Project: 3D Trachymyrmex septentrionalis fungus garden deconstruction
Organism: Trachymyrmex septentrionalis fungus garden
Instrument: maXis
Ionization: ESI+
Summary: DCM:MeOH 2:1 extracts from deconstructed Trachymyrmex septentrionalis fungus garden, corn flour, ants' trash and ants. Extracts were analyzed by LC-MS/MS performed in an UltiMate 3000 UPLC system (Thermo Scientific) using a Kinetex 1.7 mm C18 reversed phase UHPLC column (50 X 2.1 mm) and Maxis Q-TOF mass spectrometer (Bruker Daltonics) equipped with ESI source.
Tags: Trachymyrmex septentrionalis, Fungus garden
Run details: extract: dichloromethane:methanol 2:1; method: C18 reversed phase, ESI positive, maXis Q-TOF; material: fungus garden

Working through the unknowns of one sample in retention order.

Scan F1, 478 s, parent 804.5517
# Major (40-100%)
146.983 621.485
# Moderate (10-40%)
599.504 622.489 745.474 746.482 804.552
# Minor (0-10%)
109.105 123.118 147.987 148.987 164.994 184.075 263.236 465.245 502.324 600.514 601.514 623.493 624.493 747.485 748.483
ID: A weak lead: PC 36:4, C44H80NO8P, [M+Na]+. Estimated probability 0.59.
Assigned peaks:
- 146.983: C2H5NaO4P+
- 804.552: C44H80NNaO8P+ (precursor)

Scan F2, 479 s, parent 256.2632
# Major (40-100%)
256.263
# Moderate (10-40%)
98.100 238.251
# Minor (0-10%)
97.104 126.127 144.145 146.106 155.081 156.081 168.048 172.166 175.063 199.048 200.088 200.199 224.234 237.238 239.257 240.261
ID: The ion is C16H34NO+.

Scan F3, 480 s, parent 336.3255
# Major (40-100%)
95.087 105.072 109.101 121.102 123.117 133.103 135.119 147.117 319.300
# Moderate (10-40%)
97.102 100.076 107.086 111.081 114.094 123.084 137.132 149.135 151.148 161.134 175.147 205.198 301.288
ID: The ion is C22H42NO+.

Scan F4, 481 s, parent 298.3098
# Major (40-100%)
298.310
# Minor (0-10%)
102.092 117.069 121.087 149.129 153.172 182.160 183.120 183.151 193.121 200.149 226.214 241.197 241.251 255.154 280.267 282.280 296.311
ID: Best ion formula, uncertain: C19H40NO+.

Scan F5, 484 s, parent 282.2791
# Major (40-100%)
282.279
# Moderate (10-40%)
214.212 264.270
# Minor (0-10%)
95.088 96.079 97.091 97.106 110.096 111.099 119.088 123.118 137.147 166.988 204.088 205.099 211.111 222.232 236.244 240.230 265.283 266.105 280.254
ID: The ion is C18H36NO+.

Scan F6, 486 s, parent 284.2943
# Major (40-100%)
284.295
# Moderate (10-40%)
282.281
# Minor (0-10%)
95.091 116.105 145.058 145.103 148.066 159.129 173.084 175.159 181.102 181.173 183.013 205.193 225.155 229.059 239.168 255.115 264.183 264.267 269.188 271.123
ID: The ion is C18H38NO+.

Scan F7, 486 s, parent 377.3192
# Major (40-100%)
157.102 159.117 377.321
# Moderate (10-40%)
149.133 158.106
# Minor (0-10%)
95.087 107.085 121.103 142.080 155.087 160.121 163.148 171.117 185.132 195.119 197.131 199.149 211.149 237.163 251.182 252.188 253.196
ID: Best ion formula, uncertain: C28H41+. Estimated probability 0.75.
Assigned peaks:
- 107.085: C8H11+
- 121.103: C9H13+
- 149.133: C11H17+
- 155.087: C12H11+
- 157.102: C12H13+
- 159.117: C12H15+
- 171.117: C13H15+
- 211.149: C16H19+
- 237.163: C18H21+
- 251.182: C19H23+
- 253.196: C19H25+
- 377.321: C28H41+ (precursor)

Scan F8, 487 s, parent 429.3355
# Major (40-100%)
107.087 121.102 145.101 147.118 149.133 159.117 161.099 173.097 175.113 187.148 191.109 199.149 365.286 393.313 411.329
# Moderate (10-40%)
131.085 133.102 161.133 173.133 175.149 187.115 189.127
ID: C28H45O3+; most likely C28H44O3 as [M+H]+. No structure assigned. Likely class: Steroids and steroid derivatives. Estimated probability 0.75.
Possible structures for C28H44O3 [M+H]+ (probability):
- Ergosterol peroxide, CC(C)C(C)C=CC(C)C1CCC2C1(C)CCC1C23C=CC2(CC(O)CCC12C)OO3, p=0.30
- CC(C)CC=CC(C)C1CCC2C1(C)CCC1C23C=CC2(CC(C)(O)CCC12C)OO3, p=0.09
- CC(C)C(C)C=CC(C)C1CCC2(C)C1CCC1C3(C)CCC(O)CC34C=CC12OO4, p=0.04
- not listed, p=0.57
Assigned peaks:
- 107.087: C8H11+
- 121.102: C9H13+
- 131.085: C10H11+
- 133.102: C10H13+
- 145.101: C11H13+
- 147.118: C11H15+
- 149.133: C11H17+
- 159.117: C12H15+
- 161.133: C12H17+
- 173.097: C12H13O+
- 173.133: C13H17+
- 175.113: C12H15O+
- 175.149: C13H19+
- 187.148: C14H19+
- 189.127: C13H17O+
- 199.149: C15H19+
- 365.286: C26H37O+ (C2H8O2 lost)
- 411.329: C28H43O2+ (H2O lost)

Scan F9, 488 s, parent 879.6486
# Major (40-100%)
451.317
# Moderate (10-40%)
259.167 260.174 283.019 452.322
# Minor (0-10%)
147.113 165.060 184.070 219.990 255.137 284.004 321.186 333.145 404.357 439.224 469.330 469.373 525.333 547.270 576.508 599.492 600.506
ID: Tentatively Ergosterol peroxide, CC(C)C(C)C=CC(C)C1CCC2C1(C)CCC1C23C=CC2(CC(O)CCC12C)OO3 (C28H44O3, [2M+Na]+). This ion alone may not settle the call. Estimated probability 0.53.
Assigned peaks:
- 255.137: C15H20NaO2+
- 259.167: C15H24NaO2+
- 333.145: C20H22NaO3+
- 439.224: C28H32NaO3+
- 451.317: C28H44NaO3+
- 525.333: C34H46NaO3+

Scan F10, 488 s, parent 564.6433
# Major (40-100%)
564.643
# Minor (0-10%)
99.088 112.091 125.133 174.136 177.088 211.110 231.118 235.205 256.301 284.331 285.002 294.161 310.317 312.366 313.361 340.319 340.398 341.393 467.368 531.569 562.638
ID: The ion is C39H82N+.

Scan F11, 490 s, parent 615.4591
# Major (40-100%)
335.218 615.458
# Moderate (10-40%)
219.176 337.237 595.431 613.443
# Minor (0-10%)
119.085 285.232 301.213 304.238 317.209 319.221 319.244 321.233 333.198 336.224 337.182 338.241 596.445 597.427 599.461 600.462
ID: Best ion formula, uncertain: C36H64NaO6+. This scan alone may not settle the call.

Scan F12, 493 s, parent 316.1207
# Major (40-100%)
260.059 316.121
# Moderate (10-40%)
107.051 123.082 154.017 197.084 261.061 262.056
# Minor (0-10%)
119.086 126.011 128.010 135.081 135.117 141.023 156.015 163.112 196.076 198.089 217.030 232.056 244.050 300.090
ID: Likely Bumetrizole, Cc1cc(-n2nc3ccc(Cl)cc3n2)c(O)c(C(C)(C)C)c1 (C17H18ClN3O, [M+H]+). Estimated probability 0.89.
Possible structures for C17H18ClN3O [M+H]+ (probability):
- Bumetrizole, Cc1cc(-n2nc3ccc(Cl)cc3n2)c(O)c(C(C)(C)C)c1, p=0.89
- not listed, p=0.11
Assigned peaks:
- 119.086: C9H11+
- 123.082: C8H11O+
- 126.011: C6H5ClN+
- 135.081: C9H11O+
- 135.117: C10H15+
- 154.017: C6H5ClN3+
- 163.112: C11H15O+
- 197.084: C10H14ClN2+
- 260.059: C13H11ClN3O+ (C4H8 lost)
- 300.090: C16H15ClN3O+ (CH4 lost)
- 316.121: C17H19ClN3O+ (precursor)

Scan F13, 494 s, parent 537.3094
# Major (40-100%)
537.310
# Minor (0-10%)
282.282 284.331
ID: Best ion formula, uncertain: C31H47NaO4P+. This ion alone may not settle the call.

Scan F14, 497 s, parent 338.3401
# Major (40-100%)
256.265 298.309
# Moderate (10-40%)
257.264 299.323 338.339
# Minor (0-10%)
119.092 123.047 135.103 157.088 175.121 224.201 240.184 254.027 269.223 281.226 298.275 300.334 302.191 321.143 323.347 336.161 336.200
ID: The ion is C22H44NO+. This scan alone may not settle the call.

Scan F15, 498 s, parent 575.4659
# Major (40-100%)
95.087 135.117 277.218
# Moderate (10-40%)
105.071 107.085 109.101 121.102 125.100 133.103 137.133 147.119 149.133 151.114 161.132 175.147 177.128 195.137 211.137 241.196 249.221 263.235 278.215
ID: Best ion formula, uncertain: C36H63O5+. This scan alone may not settle the call. Estimated probability 0.76.
Assigned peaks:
- 105.071: C8H9+
- 107.085: C8H11+
- 109.101: C8H13+
- 121.102: C9H13+
- 133.103: C10H13+
- 135.117: C10H15+
- 137.133: C10H17+
- 149.133: C11H17+
- 161.132: C12H17+
- 177.128: C12H17O+
- 241.196: C18H25+
- 249.221: C17H29O+
- 277.218: C18H29O2+

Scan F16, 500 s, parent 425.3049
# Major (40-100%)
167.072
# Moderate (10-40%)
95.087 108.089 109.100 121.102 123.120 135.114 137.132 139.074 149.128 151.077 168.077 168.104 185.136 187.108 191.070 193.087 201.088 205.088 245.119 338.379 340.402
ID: Best ion formula, uncertain: C28H41O3+.

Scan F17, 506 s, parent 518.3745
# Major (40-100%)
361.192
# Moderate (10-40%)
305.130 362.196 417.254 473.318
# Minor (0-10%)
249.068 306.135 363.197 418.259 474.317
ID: Neutral losses: C2H7N to 473.318. Candidate ion formulas, none certain: C31H53NO3P+ 0.11.

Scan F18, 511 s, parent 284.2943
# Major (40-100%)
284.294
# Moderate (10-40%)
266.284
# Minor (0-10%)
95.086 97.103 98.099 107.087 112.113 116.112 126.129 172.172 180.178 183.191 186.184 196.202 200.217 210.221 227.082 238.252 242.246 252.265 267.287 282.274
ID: C18H38NO+; most likely C18H37NO as [M+H]+. No structure assigned. This scan alone may not settle the call. Estimated probability 0.83.
Assigned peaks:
- 95.086: C7H11+
- 112.113: C7H14N+
- 126.129: C8H16N+
- 266.284: C18H36N+ (H2O lost)
- 284.294: C18H38NO+ (precursor)

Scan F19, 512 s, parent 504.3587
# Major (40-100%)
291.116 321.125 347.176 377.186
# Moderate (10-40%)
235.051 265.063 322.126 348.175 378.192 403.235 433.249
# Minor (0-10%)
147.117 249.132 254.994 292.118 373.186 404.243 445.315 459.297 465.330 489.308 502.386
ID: Best ion formula, uncertain: C30H51NO3P+. Some main peaks are unassigned, so the spectrum may be mixed.

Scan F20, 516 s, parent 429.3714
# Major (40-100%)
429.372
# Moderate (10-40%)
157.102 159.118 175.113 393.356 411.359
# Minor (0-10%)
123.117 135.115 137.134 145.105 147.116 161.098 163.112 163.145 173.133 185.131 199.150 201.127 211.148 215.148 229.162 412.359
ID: C29H49O2+; most likely C29H48O2 as [M+H]+. No structure assigned.

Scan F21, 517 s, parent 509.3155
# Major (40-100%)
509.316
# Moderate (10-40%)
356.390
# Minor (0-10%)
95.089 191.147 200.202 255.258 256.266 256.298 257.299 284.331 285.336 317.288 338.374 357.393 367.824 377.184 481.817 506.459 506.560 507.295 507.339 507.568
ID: Best ion formula, uncertain: C30H47NaO3P+. This ion alone may not settle the call.

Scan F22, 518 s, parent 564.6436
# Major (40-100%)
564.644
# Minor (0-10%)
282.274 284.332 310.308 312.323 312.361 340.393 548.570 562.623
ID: Best ion formula, uncertain: C39H82N+. This scan alone may not settle the call.
